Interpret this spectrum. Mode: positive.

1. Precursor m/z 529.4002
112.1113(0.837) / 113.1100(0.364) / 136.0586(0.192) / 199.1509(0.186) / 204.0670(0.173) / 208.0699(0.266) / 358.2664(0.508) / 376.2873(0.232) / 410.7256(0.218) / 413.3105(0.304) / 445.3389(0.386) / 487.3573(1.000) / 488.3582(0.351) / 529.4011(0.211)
Composition C32H53N2O4+; not identified further. Observed at 4.0 min.

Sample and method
Sample origin: Homo sapiens
Mass spectrometer: 6530 QTOF
This injection: material: liver microsomes; time: 4 hours
Title: sildenafil 5 species in vitro 4 hours data.
Tags: sildeanfil, meatoblism, 5 speicis
Repository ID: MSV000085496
